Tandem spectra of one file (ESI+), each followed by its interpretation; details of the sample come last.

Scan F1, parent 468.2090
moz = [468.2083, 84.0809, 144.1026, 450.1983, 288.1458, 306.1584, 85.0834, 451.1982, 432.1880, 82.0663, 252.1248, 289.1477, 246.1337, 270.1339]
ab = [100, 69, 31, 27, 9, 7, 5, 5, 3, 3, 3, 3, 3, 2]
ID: Fragment formulas: 450.1983 C19H32NO11+, 144.1026 C7H14NO2+, 84.0809 C5H10N+. Ion formula probably C19H34NO12+. Estimated probability 0.60. tR 5.3 min.

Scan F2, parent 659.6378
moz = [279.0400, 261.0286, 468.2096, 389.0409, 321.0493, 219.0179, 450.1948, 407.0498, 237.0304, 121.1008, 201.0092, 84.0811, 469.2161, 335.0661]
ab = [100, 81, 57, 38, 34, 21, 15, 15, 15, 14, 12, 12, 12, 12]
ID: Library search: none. No formula scored well. By mass alone: 121.1008 C9H13+, 84.0811 C5H10N+. tR 5.4 min.

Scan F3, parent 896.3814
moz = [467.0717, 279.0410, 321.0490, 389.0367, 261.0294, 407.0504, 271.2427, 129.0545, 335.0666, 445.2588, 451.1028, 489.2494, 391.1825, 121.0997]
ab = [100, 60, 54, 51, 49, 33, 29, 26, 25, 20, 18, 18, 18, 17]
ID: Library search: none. No formula scored well. By mass alone: 129.0545 C6H9O3+. tR 5.4 min.

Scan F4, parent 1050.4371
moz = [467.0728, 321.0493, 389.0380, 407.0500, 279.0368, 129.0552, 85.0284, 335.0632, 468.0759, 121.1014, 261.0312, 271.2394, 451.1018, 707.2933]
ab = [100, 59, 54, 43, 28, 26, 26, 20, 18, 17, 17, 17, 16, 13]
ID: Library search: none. No formula scored well. By mass alone: 129.0552 C6H9O3+, 121.1014 C9H13+, 85.0284 C4H5O2+. tR 5.4 min.

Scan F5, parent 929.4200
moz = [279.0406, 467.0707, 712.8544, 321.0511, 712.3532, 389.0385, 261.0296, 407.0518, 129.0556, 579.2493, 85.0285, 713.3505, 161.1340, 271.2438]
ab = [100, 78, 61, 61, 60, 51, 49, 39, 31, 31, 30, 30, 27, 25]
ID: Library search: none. No formula scored well. By mass alone: 85.0285 C4H5O2+. tR 5.5 min.

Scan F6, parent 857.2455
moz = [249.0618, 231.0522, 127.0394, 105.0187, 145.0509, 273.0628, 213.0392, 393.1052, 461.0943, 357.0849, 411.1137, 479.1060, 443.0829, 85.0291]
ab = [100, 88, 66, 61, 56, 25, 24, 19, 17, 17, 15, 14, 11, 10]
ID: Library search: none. No formula scored well. By mass alone: 145.0509 C7H5N4+, 127.0394 C6H7O3+, 105.0187 C3H5O4+. tR 5.5 min.

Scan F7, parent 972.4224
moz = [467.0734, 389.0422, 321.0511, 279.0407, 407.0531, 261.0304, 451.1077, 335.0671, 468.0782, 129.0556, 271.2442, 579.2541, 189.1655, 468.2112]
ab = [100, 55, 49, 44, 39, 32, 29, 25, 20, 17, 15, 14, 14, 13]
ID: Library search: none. No formula scored well. tR 5.6 min.

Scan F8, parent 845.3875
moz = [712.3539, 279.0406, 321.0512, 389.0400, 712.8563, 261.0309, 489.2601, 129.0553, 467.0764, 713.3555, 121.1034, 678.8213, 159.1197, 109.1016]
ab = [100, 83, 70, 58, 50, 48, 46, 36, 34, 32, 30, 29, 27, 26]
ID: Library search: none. No formula scored well. By mass alone: 109.1016 C8H13+. tR 5.7 min.

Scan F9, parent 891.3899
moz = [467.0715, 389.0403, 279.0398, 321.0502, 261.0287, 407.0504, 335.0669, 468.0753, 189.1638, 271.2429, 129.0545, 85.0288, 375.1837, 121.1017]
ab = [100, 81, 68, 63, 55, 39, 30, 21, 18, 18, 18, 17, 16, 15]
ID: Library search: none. No formula scored well. By mass alone: 129.0545 C6H9O3+, 121.1017 C9H13+, 85.0288 C4H5O2+. tR 5.7 min.

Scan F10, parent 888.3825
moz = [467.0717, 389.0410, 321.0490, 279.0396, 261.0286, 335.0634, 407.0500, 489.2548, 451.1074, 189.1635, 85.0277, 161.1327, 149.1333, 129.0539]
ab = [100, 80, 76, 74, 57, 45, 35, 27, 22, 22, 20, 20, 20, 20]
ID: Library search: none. No formula scored well. By mass alone: 161.1327 C12H17+. tR 5.7 min.

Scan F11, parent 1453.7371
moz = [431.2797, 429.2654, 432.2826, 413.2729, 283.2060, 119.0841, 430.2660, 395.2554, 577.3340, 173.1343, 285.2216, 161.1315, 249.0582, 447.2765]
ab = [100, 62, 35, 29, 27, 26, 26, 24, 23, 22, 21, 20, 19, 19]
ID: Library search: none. No formula scored well. tR 5.7 min.

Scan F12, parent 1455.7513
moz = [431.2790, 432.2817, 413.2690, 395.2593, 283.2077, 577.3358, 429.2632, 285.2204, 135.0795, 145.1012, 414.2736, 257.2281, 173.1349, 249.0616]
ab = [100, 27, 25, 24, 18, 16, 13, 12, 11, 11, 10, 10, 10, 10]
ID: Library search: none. No formula scored well. By mass alone: 145.1012 C11H13+. tR 5.8 min.

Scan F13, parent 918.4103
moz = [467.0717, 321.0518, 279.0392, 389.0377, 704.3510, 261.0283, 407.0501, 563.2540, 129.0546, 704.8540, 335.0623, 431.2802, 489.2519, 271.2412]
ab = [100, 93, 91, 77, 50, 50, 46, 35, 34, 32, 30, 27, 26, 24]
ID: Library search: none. No formula scored well. By mass alone: 129.0546 C6H9O3+. tR 5.9 min.

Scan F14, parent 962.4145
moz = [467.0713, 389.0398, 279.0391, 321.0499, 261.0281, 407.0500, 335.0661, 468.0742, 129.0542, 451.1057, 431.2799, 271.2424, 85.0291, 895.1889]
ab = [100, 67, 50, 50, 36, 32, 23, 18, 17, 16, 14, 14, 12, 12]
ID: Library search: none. No formula scored well. tR 5.9 min.

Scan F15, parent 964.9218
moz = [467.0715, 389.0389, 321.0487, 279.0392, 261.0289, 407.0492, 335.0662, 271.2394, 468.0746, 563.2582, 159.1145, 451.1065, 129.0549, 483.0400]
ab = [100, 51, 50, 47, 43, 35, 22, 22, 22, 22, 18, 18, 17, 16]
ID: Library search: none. No formula scored well. By mass alone: 129.0549 C6H9O3+. tR 6.0 min.

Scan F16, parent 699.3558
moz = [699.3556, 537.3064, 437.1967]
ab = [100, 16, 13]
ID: Ion formula probably C33H56NaO14+. A better scan would help confirm this. Estimated probability 0.77. tR 6.4 min.

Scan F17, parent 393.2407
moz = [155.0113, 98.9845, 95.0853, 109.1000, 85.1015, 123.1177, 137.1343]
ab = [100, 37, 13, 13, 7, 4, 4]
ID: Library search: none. No formula scored well. By mass alone: 95.0853 C7H11+, 85.1015 C6H13+. tR 7.5 min.

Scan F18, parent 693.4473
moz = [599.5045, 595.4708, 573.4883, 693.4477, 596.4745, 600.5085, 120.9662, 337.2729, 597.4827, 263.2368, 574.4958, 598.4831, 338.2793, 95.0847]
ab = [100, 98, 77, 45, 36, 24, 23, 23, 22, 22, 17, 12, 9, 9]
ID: Ion formula probably C37H67NaO8P+. tR 9.7 min.

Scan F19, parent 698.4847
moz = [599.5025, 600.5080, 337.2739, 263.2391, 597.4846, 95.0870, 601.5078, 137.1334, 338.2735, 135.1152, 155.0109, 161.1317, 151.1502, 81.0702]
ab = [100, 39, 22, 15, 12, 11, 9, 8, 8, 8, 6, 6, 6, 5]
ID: Likely the lipid PA 36:4 (C39H69O8P, [M+H]+). The selected precursor is its M+1 isotope peak. Estimated probability 0.75. tR 9.9 min.

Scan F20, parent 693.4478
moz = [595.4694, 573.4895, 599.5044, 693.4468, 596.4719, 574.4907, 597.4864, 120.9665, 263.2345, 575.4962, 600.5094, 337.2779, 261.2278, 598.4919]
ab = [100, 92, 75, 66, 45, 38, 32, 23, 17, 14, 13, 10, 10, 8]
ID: Ion formula C37H67NaO8P+; adduct and structure open. Another ion of the same compound would help confirm this. tR 10.2 min.

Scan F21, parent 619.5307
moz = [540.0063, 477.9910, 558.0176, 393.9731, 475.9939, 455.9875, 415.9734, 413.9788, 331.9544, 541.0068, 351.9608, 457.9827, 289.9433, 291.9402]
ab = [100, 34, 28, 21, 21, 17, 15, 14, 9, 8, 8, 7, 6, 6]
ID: Ion formula probably C39H71O5+. Some main peaks are unassigned, so the spectrum may be mixed. tR 10.7 min.

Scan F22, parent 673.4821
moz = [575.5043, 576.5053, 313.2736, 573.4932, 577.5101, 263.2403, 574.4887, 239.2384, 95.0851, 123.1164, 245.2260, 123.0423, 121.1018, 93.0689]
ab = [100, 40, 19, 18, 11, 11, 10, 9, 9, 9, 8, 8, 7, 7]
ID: Tentatively the lipid PA 34:2 (C37H69O8P, [M+H]+). Another ion of the same compound would help confirm this. Estimated probability 0.60. tR 11.2 min.

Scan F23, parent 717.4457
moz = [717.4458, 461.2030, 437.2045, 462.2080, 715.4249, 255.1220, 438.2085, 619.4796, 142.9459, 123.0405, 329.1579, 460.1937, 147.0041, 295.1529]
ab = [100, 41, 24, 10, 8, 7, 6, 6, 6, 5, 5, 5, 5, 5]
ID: Ion formula probably C39H67NaO8P+. A better scan would help confirm this. tR 12.1 min.

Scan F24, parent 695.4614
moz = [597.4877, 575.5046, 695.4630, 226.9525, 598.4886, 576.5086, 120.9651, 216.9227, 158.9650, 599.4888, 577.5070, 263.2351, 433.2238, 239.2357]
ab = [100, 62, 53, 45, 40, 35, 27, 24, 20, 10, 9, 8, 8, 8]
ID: Ion formula probably C37H69NaO8P+. A better scan would help confirm this. tR 13.1 min.

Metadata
Source given for the study: food metagenome
Mass spectrometer: maXis
Preparation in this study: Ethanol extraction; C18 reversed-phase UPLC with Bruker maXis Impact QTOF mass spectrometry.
Extract: ethanol
Method: C18 RP-UPLC, Bruker maXis Impact QTOF
Material: food
Title: ONR - Human Diet - QTOF
